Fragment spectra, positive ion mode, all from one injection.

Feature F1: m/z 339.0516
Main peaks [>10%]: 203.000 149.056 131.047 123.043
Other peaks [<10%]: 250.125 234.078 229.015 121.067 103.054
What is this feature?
Ion C15H15O7S+, likely [M+H]+ of C15H14O7S; structure open. (p = 0.75). Retention time: 23 s.
Chance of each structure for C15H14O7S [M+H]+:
- O=S(=O)(O)Oc1cc(C2CCc3ccc(O)cc3O2)ccc1O (in silico), p=0.05
- O=S(=O)(O)Oc1cccc(C2Oc3cc(O)ccc3CC2O)c1, p=0.05
- O=S(=O)(O)Oc1ccc2c(c1)OC(c1ccc(O)c(O)c1)CC2 (in silico), p=0.04
- other, p=0.86
Assigned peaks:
- m/z 229.015 C9H9O5S+
- m/z 203.000 C7H7O5S+
- m/z 131.047 C9H7O+
- m/z 123.043 C7H7O2+
- m/z 103.054 C8H7+

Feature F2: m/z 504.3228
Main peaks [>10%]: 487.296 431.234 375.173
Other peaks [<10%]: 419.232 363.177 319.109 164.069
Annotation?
Ion formula probably C29H47NO4P+. (p = 0.59). Retention time: 26 s.
Chance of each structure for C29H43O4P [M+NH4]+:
- CC(C)(C)c1cc2c(c(C(C)(C)C)c1)OP(=O)(O)Oc1c(cc(C(C)(C)C)cc1C(C)(C)C)C2, p=0.47
- other, p=0.53
Assigned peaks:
- m/z 487.296 C29H44O4P+ loss of NH3
- m/z 431.234 C25H36O4P+ loss of C4H11N
- m/z 375.173 C21H28O4P+
- m/z 319.109 C17H20O4P+

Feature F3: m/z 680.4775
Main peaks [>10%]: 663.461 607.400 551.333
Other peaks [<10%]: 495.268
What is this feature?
Tentative formulas, best first: C35H71NO9P+ 0.08. Retention time: 31 s.

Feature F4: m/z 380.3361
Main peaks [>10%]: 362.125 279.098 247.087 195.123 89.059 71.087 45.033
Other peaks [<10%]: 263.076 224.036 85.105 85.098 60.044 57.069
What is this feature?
Ion formula probably C20H46NO5+. Much of the strong signal is not assigned to this ion. Retention time: 27 s.

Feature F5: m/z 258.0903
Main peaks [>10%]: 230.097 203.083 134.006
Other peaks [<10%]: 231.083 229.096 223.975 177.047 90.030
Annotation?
Tentative formulas, best first: C10H16N3O3S+ 0.33. Precursor loses CO to 230.097. Retention time: 25 s.

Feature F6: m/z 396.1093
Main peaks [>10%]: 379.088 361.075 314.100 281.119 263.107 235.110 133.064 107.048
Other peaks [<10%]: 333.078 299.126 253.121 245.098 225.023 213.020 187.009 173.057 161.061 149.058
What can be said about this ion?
[M+NH4]+ of C18H18O7S; a weak lead is Enterolactone 3''-sulfate, O=C1OCC(Cc2cccc(OS(=O)(=O)O)c2)C1Cc1cccc(O)c1 or something close to it. Likely class: Furanoid lignans. (p = 0.53). Retention time: 23 s.
Chance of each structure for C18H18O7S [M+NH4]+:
- Enterolactone 3'-sulfate, O=C1OCC(Cc2cccc(O)c2)C1Cc1cccc(OS(=O)(=O)O)c1, p=0.30
- Enterolactone 3''-sulfate, O=C1OCC(Cc2cccc(OS(=O)(=O)O)c2)C1Cc1cccc(O)c1, p=0.26
- other, p=0.44
Assigned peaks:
- m/z 361.075 C18H17O6S+ loss of H2O + NH3
- m/z 333.078 C17H17O5S+ loss of CH5NO2
- m/z 314.100 C17H16NO5+ loss of CH6O2S
- m/z 299.126 C18H19O4+ loss of H3NO3S
- m/z 281.119 C15H21O3S+
- m/z 263.107 C15H19O2S+
- m/z 253.121 C17H17O2+
- m/z 235.110 C17H15O+
- m/z 161.061 C7H13O2S+
- m/z 133.064 C9H9O+
- m/z 107.048 C7H7O+

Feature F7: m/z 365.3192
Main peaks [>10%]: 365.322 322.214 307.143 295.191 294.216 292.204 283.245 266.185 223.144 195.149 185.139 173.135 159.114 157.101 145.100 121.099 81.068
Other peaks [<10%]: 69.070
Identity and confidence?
Low-mass fragments fit 69.070 C5H9+. Retention time: 31 s.

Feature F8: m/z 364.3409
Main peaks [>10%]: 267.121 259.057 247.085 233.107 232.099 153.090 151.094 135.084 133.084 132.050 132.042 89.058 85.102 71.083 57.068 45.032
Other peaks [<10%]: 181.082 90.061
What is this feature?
Low-mass fragments fit 89.058 C4H9O2+, 85.102 C6H13+, 71.083 C5H11+, 57.068 C4H9+, 45.032 C2H5O+. Retention time: 25 s.

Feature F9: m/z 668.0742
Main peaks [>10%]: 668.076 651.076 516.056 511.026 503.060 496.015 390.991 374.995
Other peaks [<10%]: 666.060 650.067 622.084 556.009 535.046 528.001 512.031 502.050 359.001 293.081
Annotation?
Tentative formulas, best first: C30H23NO15P+ 0.19. Retention time: 20 s.

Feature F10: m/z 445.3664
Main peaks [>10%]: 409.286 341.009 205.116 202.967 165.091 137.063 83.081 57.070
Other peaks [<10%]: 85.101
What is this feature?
Low-mass fragments fit 85.101 C6H13+, 57.070 C4H9+. Retention time: 23 s.

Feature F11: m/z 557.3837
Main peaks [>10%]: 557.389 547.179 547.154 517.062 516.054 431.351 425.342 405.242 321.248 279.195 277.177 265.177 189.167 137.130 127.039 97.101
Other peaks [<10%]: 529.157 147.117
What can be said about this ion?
Precursor loses C5H8O4 to 425.342. Low-mass fragments fit 97.101 C7H13+. Retention time: 20 s.

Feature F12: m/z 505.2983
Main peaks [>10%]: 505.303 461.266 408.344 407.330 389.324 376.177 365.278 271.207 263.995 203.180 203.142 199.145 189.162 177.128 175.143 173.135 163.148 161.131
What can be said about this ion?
Low-mass fragments fit 163.148 C12H19+. Retention time: 28 s.

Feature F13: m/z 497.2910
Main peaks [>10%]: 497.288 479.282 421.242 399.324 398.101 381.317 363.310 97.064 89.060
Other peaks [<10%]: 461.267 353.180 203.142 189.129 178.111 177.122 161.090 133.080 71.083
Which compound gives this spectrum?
Ion C27H45O6S+, likely [M+H]+ of C27H44O6S; structure open. (p = 0.71). Retention time: 28 s.
Assigned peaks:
- m/z 497.288 C27H45O6S+ precursor
- m/z 479.282 C27H43O5S+ loss of H2O
- m/z 461.267 C27H41O4S+ loss of 2 H2O
- m/z 421.242 C24H37O4S+ loss of C3H8O2
- m/z 399.324 C27H43O2+ loss of H2O4S
- m/z 381.317 C24H45OS+
- m/z 353.180 C19H29O4S+
- m/z 203.142 C14H19O+
- m/z 97.064 C6H9O+

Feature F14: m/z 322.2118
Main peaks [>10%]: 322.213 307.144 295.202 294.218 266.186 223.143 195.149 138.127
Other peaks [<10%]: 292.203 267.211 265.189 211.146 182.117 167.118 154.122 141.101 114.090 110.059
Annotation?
Tentative formulas, best first: C17H28N3O3+ 0.46. Precursor loses HCN to 295.202, CO to 294.218. Retention time: 31 s.

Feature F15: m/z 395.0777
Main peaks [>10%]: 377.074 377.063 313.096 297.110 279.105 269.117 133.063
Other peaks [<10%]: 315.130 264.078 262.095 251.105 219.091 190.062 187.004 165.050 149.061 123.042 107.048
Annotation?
Ion formula probably C18H19O8S+. Another ion of the same compound would help confirm this. (p = 0.80). Retention time: 25 s.
Assigned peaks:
- m/z 377.063 C18H17O7S+ loss of H2O
- m/z 297.110 C18H17O4+ loss of H2O4S
- m/z 279.105 C15H19O3S+
- m/z 269.117 C17H17O3+
- m/z 251.105 C17H15O2+
- m/z 133.063 C9H9O+
- m/z 123.042 C7H7O2+
- m/z 107.048 C7H7O+

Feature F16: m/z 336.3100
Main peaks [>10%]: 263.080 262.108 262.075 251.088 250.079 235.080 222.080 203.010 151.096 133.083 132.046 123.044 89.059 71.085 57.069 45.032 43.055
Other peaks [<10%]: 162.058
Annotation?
Low-mass fragments fit 89.059 C4H9O2+, 71.085 C5H11+, 57.069 C4H9+, 45.032 C2H5O+, 43.055 C3H7+. Retention time: 26 s.

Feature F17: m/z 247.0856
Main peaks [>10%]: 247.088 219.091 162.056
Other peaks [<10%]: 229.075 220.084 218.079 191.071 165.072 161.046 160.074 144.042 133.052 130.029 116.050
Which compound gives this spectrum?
Ion formula probably C16H11N2O+. (p = 0.51). Retention time: 27 s.
Assigned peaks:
- m/z 247.088 C16H11N2O+ precursor
- m/z 229.075 C16H9N2+ loss of H2O
- m/z 219.091 C15H11N2+ loss of CO
- m/z 144.042 C9H6NO+
- m/z 116.050 C8H6N+

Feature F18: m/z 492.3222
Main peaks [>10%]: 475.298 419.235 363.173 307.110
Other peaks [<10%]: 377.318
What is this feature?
Ion C28H47NO4P+, likely [M+NH4]+ of C28H43O4P; structure open. (p = 0.76). Retention time: 25 s.
Chance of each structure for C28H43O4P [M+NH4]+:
- bis(2,4-ditert-butylphenyl) hydrogen phosphate, CC(C)(C)c1ccc(OP(=O)(O)Oc2ccc(C(C)(C)C)cc2C(C)(C)C)c(C(C)(C)C)c1, p=0.46
- bis(2,6-ditert-butylphenyl) hydrogen phosphate, CC(C)(C)c1cccc(C(C)(C)C)c1OP(=O)(O)Oc1c(C(C)(C)C)cccc1C(C)(C)C, p=0.04
- other, p=0.50
Assigned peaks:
- m/z 475.298 C28H44O4P+ loss of NH3
- m/z 419.235 C24H36O4P+ loss of C4H11N
- m/z 363.173 C20H28O4P+
- m/z 307.110 C16H20O4P+

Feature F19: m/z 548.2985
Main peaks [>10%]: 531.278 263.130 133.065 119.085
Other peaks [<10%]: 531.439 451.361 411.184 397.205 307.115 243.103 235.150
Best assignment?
Ion formula probably C33H42NO6+. (p = 0.90). Retention time: 31 s.
Assigned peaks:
- m/z 531.278 C33H39O6+ loss of NH3
- m/z 133.065 C9H9O+
- m/z 119.085 C9H11+

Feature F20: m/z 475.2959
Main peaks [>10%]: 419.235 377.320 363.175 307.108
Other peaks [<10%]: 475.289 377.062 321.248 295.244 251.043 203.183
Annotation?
Ion formula probably C28H44O4P+. Another ion of the same compound would help confirm this. Retention time: 25 s.

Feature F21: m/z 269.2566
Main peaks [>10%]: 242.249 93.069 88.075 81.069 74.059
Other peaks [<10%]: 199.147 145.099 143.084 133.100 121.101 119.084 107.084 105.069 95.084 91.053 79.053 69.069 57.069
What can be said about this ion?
Tentative formulas, best first: C16H33N2O+ 0.88. Top candidate: [M+H]+ of C16H32N2O. Assuming C16H33N2O+: assigned ions: 242.249 C15H32NO+, 145.099 C11H13+, 133.100 C10H13+, 121.101 C9H13+, 119.084 C9H11+, 107.084 C8H11+, 105.069 C8H9+, 95.084 C7H11+, 93.069 C7H9+, 91.053 C7H7+, 88.075 C4H10NO+, 81.069 C6H9+, 79.053 C6H7+, 74.059 C3H8NO+, 69.069 C5H9+, 57.069 C4H9+. Retention time: 32 s.

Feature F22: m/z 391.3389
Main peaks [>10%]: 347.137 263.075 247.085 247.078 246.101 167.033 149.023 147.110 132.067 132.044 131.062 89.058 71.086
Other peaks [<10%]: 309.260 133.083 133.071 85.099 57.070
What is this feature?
Low-mass fragments fit 89.058 C4H9O2+, 71.086 C5H11+, 57.070 C4H9+. Retention time: 26 s.

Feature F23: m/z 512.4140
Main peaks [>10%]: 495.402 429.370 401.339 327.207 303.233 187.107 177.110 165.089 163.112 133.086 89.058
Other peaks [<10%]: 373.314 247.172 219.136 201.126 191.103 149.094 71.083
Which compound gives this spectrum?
The ion is C26H58NO8+. This scan alone may not settle the call. Retention time: 30 s.

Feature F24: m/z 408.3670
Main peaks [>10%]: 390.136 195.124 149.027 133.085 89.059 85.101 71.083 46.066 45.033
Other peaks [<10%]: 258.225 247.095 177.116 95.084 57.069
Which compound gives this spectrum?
Low-mass fragments fit 89.059 C4H9O2+, 85.101 C6H13+, 46.066 C2H8N+, 45.033 C2H5O+. Retention time: 26 s.

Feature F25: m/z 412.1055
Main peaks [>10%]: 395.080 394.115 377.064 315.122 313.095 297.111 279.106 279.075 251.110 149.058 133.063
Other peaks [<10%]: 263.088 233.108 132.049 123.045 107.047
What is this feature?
Ion C18H22NO8S+, likely [M+NH4]+ of C18H18O8S; structure open. (p = 0.80). Retention time: 25 s.
Assigned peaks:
- m/z 395.080 C18H19O8S+ loss of NH3
- m/z 377.064 C18H17O7S+ loss of H2O + NH3
- m/z 315.122 C18H19O5+ loss of H3NO3S
- m/z 297.111 C15H21O4S+
- m/z 263.088 C14H15O5+
- m/z 149.058 C9H9O2+
- m/z 133.063 C9H9O+
- m/z 123.045 C7H7O2+

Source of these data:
Study design: Metabolites in vinegar were profiled by UPLC-QTOF-MS.
Preparation in this study: UPLC-QTOF-MS of vinegar, positive mode.
Method: positive mode UPLC-QTOF
Run type: pooled QC
Dataset: Analysis of metabolites in vinegar using UPLC-Qtof-MS
Repository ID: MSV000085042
